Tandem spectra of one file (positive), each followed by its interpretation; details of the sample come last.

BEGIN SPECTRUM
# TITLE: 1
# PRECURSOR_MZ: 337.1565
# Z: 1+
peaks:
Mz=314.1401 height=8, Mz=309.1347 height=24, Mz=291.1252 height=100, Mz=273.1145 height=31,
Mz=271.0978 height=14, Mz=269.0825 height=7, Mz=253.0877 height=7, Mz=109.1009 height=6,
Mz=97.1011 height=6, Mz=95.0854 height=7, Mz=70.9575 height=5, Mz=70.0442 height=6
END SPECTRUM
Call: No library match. No formula scored well. Small ions: 109.1009 C8H13+, 97.1011 C7H13+, 95.0854 C7H11+. RT 6.8 min.

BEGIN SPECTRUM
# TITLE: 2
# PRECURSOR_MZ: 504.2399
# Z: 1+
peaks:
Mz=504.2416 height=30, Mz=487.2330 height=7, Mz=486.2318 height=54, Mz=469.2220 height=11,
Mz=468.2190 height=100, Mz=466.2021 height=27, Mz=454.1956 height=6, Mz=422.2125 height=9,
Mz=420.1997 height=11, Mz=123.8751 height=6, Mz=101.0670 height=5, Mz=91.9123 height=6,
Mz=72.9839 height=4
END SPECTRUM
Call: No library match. Tentative formulas, best first: C27H38NO6S+, score 0.35. Mass differences fit 2 H2O to 468.2190. RT 5.0 min.

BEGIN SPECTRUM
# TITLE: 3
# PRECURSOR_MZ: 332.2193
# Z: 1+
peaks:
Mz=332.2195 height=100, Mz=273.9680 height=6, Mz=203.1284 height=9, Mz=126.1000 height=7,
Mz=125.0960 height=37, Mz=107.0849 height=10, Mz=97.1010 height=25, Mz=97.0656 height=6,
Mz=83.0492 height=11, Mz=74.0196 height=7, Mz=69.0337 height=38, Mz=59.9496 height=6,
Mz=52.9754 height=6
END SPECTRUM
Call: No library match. No formula scored well. Small ions: 125.0960 C8H13O+, 107.0849 C8H11+, 97.1010 C7H13+, 83.0492 C5H7O+, 69.0337 C4H5O+. RT 4.4 min.

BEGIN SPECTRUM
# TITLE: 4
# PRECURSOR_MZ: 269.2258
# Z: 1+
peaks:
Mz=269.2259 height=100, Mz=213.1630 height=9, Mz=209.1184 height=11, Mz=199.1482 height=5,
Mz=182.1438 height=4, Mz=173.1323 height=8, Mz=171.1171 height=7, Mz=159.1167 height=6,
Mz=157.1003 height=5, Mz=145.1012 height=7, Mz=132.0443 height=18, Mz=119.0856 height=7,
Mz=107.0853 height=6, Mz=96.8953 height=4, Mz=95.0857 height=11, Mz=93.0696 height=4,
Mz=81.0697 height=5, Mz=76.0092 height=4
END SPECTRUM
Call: Best ion formula, uncertain: C20H29+. (p = 0.71). RT 4.5 min.
Peak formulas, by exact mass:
269.2259 precursor
213.1630 C16H21+ loss of C4H8
199.1482 C15H19+ loss of C5H10
173.1323 C13H17+ loss of C7H12
171.1171 C13H15+ loss of C7H14
159.1167 C12H15+ loss of C8H14
157.1003 C12H13+ loss of C8H16
145.1012 C11H13+ loss of C9H16
119.0856 C9H11+ loss of C11H18
107.0853 C8H11+ loss of C12H18
95.0857 C7H11+ loss of C13H18
93.0696 C7H9+ loss of C13H20
81.0697 C6H9+ loss of C14H20

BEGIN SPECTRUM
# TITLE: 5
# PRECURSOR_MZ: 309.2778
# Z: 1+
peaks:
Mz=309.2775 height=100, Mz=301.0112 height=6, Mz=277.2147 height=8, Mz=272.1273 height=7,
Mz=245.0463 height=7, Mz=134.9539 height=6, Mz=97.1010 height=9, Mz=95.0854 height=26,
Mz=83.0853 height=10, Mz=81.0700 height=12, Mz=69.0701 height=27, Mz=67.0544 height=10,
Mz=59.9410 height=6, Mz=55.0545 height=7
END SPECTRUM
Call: The ion is C20H37O2+. Class: Fatty Acyls. A better scan would help confirm this. (p = 0.92). RT 7.7 min.
Peak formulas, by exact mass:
309.2775 precursor
97.1010 C7H13+
95.0854 C7H11+
83.0853 C6H11+
81.0700 C6H9+
69.0701 C5H9+
67.0544 C5H7+
55.0545 C4H7+

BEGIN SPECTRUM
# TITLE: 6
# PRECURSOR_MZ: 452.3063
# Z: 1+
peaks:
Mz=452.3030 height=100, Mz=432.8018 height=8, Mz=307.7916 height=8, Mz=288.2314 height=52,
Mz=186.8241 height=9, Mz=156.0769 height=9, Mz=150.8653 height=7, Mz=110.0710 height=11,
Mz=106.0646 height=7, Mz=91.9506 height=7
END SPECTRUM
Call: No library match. No formula scored well. Small ions: 156.0769 C6H10N3O2+, 110.0710 C5H8N3+, 106.0646 C7H8N+. Commonly read as 110.0710 (histidine immonium), though other structures fit. RT 4.1 min.

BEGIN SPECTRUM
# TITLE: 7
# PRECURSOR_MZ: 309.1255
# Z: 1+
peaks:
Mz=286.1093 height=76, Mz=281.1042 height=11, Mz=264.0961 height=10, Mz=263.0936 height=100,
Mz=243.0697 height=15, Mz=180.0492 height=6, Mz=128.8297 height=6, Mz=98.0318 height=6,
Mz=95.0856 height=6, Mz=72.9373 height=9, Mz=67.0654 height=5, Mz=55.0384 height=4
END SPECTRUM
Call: Probably not a sample metabolite as such: iron adduct ion, FeC14H25N2O2+. (p = 0.58). RT 5.9 min.

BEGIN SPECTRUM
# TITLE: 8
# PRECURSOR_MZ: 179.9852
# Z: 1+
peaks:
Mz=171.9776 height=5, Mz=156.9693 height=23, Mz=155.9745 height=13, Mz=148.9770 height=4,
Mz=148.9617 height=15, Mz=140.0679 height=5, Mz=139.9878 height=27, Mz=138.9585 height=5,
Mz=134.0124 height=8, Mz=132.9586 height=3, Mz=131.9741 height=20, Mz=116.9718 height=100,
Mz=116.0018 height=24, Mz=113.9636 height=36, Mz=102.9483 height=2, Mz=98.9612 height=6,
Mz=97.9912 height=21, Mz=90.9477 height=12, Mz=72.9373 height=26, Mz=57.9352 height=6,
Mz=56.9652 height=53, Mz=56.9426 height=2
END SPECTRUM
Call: Likely inorganic or metal-containing ion. (p = 0.80). RT 7.5 min.

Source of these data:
Organism: Homo sapiens
Mass spectrometer: Q Exactive
Study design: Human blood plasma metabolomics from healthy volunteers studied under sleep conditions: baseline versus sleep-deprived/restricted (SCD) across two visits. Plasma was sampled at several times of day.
Sample metadata: material: blood plasma; extract: methanol-water (4:1); time: Visit1; clinical group: sleep deprivation; method: C18 positive mode Q Exactive; sampling clock time: 11:15
Project: ONR Primary - Human-Plasma
Repository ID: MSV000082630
